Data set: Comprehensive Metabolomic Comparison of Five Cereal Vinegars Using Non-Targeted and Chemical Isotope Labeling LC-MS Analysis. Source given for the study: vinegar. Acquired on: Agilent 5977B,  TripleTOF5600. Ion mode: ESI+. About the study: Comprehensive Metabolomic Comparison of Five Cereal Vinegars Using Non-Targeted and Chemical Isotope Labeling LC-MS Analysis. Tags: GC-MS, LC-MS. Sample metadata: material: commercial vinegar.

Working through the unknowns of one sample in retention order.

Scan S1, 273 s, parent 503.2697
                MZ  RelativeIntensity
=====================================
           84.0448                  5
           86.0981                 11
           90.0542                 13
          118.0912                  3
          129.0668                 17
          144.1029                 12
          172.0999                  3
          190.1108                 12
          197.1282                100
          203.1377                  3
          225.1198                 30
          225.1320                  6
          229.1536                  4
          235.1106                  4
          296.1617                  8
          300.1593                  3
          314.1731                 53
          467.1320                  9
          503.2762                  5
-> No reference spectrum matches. Formula: undetermined. Small ions: 144.1029 C7H14NO2+, 90.0542 C3H8NO2+, 84.0448 C4H6NO+.

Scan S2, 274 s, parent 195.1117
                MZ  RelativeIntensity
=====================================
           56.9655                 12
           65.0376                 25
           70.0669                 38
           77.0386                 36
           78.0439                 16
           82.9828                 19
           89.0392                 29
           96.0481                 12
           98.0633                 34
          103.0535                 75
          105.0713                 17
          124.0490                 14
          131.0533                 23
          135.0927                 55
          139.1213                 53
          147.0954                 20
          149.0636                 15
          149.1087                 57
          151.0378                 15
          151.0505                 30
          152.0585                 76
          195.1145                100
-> C10H15N2O2+; most likely C10H14N2O2 as [M+H]+. No structure assigned.

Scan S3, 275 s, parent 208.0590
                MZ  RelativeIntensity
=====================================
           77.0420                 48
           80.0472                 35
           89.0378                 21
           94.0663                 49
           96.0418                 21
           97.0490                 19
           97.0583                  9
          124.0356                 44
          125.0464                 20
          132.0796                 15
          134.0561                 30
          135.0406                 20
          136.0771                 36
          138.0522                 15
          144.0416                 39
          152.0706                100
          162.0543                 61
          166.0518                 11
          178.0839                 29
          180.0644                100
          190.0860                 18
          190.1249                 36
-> Best ion formula, uncertain: C10H10NO4+. (p = 0.54).
Assigned peaks: 180.0644 C9H10NO3+ (loss of CO) | 162.0543 C9H8NO2+ (loss of CH2O2) | 152.0706 C8H10NO2+ (loss of C2O2) | 125.0464 C6H7NO2+• | 94.0663 C6H8N+ (loss of C4H2O4) | 89.0378 C7H5+ (loss of C3H5NO4)

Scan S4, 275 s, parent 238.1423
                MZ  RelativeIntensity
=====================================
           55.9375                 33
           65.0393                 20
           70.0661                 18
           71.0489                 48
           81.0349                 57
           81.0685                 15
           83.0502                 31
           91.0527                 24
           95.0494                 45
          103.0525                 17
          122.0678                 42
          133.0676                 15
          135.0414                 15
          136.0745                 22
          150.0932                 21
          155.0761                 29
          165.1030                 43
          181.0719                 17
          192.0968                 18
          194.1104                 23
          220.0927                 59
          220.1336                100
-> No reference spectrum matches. Formula: undetermined. Mass differences fit H2O to 220.1336. Small ions: 83.0502 C5H7O+, 70.0661 C4H8N+.

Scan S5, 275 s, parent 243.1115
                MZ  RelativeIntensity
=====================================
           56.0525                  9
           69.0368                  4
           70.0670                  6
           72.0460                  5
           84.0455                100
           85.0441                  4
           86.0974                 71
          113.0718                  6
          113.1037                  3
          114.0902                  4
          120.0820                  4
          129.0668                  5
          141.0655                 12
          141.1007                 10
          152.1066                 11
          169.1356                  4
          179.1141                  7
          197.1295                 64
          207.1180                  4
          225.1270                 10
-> Best ion formula, uncertain: C14H15N2O2+. This ion alone may not settle the call.

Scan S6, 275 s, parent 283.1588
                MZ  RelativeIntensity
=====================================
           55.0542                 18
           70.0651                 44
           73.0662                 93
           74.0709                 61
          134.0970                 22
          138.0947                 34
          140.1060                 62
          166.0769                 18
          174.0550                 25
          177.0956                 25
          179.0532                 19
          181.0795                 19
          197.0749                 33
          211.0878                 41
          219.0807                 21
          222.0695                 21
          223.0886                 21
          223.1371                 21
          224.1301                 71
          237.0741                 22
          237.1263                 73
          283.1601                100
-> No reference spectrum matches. Formula: undetermined. Small ions: 134.0970 C9H12N+, 74.0709 C2H8N3+, 70.0651 C4H8N+, 55.0542 C4H7+.

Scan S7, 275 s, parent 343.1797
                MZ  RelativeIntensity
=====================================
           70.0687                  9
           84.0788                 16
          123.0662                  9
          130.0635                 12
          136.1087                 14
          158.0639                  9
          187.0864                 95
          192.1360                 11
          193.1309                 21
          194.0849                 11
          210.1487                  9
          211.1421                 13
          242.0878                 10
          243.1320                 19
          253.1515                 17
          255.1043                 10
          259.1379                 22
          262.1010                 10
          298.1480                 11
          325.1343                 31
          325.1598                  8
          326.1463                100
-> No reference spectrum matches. Formula: undetermined.

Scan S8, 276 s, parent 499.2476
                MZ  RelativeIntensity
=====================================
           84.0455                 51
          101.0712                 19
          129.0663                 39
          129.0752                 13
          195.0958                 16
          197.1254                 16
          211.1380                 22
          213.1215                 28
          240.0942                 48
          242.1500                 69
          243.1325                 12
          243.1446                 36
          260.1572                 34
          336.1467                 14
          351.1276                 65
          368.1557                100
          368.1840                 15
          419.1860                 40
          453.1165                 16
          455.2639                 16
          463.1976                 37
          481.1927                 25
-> C21H35N6O8+; most likely C21H34N6O8 as [M+H]+. No structure assigned. A better scan would help confirm this. (p = 0.80).
Assigned peaks: 455.2639 C20H35N6O6+ (loss of CO2) | 419.1860 C15H27N6O8+ (loss of C6H8) | 368.1557 C15H22N5O6+ (loss of C6H13NO2) | 351.1276 C10H19N6O8+ (loss of C11H16) | 243.1446 C10H19N4O3+ | 242.1500 C11H20N3O3+ | 240.0942 C5H14N5O6+ | 213.1215 C8H15N5O2+• | 197.1254 C5H17N4O4+ | 129.0663 C5H9N2O2+ | 101.0712 C4H9N2O+ | 84.0455 C4H6NO+

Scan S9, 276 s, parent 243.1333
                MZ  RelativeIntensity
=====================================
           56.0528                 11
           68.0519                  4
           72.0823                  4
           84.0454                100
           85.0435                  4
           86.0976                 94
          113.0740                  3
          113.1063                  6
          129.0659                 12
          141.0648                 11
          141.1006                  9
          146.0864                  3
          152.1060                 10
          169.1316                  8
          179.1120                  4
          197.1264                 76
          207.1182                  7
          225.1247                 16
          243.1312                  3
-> C11H19N2O4+; most likely C11H18N2O4 as [M+H]+. No structure assigned. Class: Carboxylic acids and derivatives. (p = 0.82).
Chance of each structure for C11H18N2O4 [M+H]+: 3-(5-butan-2-yl-3,6-dioxopiperazin-2-yl)propanoic acid, CCC(C)C1NC(=O)C(CCC(=O)O)NC1=O 4% | PyroglutamylIsoleucine, CCC(C)C(NC(=O)C1CCC(=O)N1)C(=O)O 4% | Pyroglutamylleucine, CC(C)CC(NC(=O)C1CCC(=O)N1)C(=O)O 4% | not listed 88%
Assigned peaks: 243.1312 precursor | 225.1247 C11H17N2O3+ (loss of H2O) | 152.1060 C9H14NO+ (loss of C2H5NO3) | 141.0648 C6H9N2O2+ (loss of C5H10O2) | 129.0659 C5H9N2O2+ (loss of C6H10O2) | 113.1063 C6H13N2+ (loss of C5H6O4) | 86.0976 C5H12N+ (loss of C6H7NO4) | 84.0454 C4H6NO+ (loss of C7H13NO3)

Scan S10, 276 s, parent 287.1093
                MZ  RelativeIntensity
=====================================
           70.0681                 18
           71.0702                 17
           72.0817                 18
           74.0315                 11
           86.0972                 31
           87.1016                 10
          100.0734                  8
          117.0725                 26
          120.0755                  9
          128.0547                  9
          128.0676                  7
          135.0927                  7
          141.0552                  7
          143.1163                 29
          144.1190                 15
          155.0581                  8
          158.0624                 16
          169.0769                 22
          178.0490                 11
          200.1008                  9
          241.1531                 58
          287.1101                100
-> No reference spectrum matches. Formula: undetermined. Small ions: 86.0972 C5H12N+, 72.0817 C4H10N+.

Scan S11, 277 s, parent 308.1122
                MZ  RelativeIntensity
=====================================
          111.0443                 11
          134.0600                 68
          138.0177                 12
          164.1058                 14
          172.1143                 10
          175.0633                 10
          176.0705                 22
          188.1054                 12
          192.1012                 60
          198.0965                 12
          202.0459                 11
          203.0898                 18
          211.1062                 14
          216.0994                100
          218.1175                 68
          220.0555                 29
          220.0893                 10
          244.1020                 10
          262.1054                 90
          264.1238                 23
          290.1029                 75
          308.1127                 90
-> C15H18NO6+; most likely C15H17NO6 as [M+H]+. No structure assigned. (p = 0.93).
Assigned peaks: 308.1127 precursor | 290.1029 C15H16NO5+ (loss of H2O) | 264.1238 C14H18NO4+ (loss of CO2) | 218.1175 C13H16NO2+ (loss of C2H2O4) | 202.0459 C8H10O6+• | 192.1012 C11H14NO2+ (loss of C4H4O4) | 176.0705 C10H10NO2+ (loss of C5H8O4) | 175.0633 C10H9NO2+• | 138.0177 C6H4NO3+ (loss of C9H14O3) | 134.0600 C8H8NO+ (loss of C7H10O5) | 111.0443 C6H7O2+ (loss of C9H11NO4)

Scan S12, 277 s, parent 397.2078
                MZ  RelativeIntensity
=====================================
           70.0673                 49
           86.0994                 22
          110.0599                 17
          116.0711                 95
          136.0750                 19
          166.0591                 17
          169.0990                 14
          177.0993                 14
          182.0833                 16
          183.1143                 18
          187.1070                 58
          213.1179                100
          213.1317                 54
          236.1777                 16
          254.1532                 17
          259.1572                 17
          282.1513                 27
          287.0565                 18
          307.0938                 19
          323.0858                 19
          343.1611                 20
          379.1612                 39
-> Best ion formula, uncertain: C18H29N4O6+.

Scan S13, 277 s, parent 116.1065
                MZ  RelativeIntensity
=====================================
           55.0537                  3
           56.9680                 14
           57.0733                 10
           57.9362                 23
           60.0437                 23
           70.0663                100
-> Best ion formula, uncertain: C6H14NO+. The call may need more than this one scan. (p = 0.81).
Assigned peaks: 70.0663 C4H8N+ (loss of C2H6O) | 60.0437 C2H6NO+ (loss of C4H8)

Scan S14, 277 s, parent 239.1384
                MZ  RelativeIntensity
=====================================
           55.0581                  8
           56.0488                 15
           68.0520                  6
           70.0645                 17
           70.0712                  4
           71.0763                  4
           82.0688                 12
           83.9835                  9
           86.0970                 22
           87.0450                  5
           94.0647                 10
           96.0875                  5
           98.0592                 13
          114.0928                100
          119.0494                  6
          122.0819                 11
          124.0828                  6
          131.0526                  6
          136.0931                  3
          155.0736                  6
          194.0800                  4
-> Best ion formula, uncertain: C12H19N2O3+.

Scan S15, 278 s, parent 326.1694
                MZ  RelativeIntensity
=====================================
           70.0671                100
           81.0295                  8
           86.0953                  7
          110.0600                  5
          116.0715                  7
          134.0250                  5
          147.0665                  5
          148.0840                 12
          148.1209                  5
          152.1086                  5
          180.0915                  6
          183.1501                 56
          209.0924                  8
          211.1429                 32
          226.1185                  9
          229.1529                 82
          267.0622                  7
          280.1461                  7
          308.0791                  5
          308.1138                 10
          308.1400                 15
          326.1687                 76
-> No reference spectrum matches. Formula: undetermined. Small ions: 116.0715 C5H10NO2+, 86.0953 C5H12N+.

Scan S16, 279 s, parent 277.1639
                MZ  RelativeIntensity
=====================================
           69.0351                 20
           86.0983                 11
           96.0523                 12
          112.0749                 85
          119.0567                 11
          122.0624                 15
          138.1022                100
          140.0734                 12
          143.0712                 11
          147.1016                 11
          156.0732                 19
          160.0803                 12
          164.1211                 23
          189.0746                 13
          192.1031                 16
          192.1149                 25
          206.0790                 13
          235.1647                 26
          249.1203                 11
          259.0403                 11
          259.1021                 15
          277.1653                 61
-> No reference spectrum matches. Formula: undetermined. Small ions: 143.0712 C7H11O3+, 138.1022 C7H12N3+.

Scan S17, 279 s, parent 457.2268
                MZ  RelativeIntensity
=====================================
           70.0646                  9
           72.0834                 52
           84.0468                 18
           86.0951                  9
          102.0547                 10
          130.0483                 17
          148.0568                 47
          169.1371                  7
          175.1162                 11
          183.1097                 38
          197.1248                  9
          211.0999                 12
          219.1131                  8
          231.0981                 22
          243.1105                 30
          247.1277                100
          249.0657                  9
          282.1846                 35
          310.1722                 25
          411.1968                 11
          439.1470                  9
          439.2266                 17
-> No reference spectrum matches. Formula: undetermined. Small ions: 102.0547 C4H8NO2+, 70.0646 C4H8N+.

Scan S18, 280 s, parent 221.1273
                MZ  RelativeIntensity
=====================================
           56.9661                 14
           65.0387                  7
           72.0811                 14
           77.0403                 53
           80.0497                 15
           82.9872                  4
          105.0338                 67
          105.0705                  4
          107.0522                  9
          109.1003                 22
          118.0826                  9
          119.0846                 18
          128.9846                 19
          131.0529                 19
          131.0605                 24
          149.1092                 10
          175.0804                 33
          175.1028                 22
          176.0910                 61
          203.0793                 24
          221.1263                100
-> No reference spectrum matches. Formula: undetermined. Small ions: 131.0605 C8H7N2+, 105.0705 C8H9+, 80.0497 C5H6N+, 72.0811 C4H10N+, 65.0387 C5H5+.

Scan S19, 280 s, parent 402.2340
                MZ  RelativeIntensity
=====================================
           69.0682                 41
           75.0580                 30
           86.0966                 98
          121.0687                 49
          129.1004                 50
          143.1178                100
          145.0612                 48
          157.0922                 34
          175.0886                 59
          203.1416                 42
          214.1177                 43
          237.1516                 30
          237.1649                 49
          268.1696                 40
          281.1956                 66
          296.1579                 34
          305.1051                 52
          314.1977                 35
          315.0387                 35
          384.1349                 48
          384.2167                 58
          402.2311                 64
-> C17H32N5O6+; most likely C17H31N5O6 as [M+H]+. No structure assigned. Class: Polypeptides. A better scan would help confirm this. (p = 0.87).
Assigned peaks: 402.2311 precursor | 296.1579 C9H22N5O6+ (loss of C8H10) | 268.1696 C16H20N4+• | 214.1177 C9H16N3O3+ (loss of C8H16N2O3) | 203.1416 C12H17N3+• | 145.0612 C5H9N2O3+ | 143.1178 C7H15N2O+ | 86.0966 C5H12N+

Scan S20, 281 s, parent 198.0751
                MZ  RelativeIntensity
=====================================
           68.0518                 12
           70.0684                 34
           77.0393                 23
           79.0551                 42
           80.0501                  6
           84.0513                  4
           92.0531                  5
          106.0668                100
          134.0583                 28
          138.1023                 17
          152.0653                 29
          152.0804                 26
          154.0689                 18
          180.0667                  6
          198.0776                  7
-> Composition C9H12NO4+; not identified further. Much of the strong signal is not assigned to this ion.

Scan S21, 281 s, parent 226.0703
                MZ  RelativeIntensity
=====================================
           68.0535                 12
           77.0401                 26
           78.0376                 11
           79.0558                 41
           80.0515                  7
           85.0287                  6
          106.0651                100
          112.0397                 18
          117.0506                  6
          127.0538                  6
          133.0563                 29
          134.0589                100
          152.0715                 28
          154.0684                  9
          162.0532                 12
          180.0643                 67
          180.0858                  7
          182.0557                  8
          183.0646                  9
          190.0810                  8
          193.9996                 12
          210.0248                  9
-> Best ion formula, uncertain: C10H12NO5+. The call may need more than this one scan.

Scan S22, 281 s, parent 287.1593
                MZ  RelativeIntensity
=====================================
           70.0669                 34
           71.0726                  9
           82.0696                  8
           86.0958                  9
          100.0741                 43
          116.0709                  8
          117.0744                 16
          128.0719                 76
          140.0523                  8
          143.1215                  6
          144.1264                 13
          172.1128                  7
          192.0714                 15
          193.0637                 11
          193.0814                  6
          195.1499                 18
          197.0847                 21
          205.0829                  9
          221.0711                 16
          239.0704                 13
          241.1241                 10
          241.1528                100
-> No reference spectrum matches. Formula: undetermined. Small ions: 172.1128 C12H14N+, 116.0709 C5H10NO2+, 86.0958 C5H12N+.
